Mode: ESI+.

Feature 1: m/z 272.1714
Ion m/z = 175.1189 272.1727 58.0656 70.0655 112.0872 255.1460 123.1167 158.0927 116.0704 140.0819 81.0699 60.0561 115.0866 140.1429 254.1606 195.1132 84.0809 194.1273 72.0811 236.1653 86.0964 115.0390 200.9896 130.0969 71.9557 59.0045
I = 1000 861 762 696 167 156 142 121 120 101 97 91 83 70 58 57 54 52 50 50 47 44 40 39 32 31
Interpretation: Fragments: 175.1189 C6H15N4O2+, 112.0872 C5H10N3+, 70.0655 C4H8N+, 58.0656 C3H8N+. [M+H]+ of C11H21N5O3; a weak lead is Prolylarginine, N=C(N)NCCCC(NC(=O)C1CCCN1)C(=O)O or something close to it. Retention time: 130 s.
Structure candidates for C11H21N5O3 [M+H]+, most likely first: Prolylarginine, N=C(N)NCCCC(NC(=O)C1CCCN1)C(=O)O 40%; other 60%

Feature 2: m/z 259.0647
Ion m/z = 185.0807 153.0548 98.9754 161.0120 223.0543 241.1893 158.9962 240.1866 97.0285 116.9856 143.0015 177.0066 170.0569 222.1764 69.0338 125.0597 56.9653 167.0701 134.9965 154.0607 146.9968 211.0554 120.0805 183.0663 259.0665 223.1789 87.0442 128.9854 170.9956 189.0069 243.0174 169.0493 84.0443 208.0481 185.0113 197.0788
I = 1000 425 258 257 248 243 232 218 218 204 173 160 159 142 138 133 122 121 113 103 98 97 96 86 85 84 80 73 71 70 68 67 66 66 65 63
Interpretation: By mass alone: 153.0548 C8H9O3+, 125.0597 C7H9O2+, 120.0805 C8H10N+, 97.0285 C5H5O2+, 87.0442 C4H7O2+, 69.0338 C4H5O+. Retention time: 131 s.

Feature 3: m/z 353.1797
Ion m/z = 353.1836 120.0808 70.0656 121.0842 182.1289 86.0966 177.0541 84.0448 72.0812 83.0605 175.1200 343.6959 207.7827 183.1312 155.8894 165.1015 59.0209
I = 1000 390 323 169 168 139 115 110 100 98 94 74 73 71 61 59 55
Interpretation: By mass alone: 120.0808 C8H10N+, 86.0966 C5H12N+, 84.0448 C4H6NO+, 83.0605 C4H7N2+, 72.0812 C4H10N+, 70.0656 C4H8N+. Retention time: 135 s.

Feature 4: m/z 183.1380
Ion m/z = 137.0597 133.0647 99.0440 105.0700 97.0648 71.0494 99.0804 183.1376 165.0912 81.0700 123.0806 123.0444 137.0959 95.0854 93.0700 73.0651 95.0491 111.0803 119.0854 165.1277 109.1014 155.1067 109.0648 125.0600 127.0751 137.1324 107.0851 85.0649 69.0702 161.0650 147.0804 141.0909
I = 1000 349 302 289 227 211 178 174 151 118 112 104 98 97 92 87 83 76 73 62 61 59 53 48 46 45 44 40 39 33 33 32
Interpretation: Likely formula C11H18O2 ([M+H]+, ion C11H19O2+). Retention time: 136 s.

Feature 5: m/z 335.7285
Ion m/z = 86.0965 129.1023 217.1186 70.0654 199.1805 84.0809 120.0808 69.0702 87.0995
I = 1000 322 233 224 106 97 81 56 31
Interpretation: By mass alone: 129.1023 C6H13N2O+, 120.0808 C8H10N+, 86.0965 C5H12N+, 84.0809 C5H10N+, 70.0654 C4H8N+, 69.0702 C5H9+. Retention time: 136 s.

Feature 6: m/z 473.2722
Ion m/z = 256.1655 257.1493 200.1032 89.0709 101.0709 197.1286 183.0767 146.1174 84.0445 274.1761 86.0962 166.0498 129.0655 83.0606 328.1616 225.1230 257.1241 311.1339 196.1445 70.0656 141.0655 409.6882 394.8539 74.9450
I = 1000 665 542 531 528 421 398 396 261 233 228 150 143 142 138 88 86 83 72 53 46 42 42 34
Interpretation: Main product ions: 257.1493 C12H21N2O4+, 256.1655 C12H22N3O3+, 200.1032 C8H14N3O3+. Ion formula probably C20H37N6O7+. Retention time: 141 s.

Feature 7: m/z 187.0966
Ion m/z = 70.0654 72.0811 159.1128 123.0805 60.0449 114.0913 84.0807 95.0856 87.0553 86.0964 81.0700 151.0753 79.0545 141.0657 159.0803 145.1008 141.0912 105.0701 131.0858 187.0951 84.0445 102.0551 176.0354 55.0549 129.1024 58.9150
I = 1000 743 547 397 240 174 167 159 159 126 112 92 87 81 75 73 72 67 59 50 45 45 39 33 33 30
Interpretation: Precursor loses CH2O2 + H2O to 123.0805. By mass alone: 141.0657 C6H9N2O2+, 123.0805 C8H11O+, 114.0913 C6H12NO+, 95.0856 C7H11+, 84.0807 C5H10N+, 81.0700 C6H9+, 79.0545 C6H7+, 70.0654 C4H8N+. Retention time: 142 s.

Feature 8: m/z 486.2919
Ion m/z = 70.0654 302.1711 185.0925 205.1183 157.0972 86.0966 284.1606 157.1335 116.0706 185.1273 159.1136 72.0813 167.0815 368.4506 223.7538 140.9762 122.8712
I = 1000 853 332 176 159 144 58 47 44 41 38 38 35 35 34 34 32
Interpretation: Ion formula probably C22H40N5O7+. Retention time: 145 s.

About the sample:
Source given for the study: environmental samples
Instrument: Q Exactive
Preparation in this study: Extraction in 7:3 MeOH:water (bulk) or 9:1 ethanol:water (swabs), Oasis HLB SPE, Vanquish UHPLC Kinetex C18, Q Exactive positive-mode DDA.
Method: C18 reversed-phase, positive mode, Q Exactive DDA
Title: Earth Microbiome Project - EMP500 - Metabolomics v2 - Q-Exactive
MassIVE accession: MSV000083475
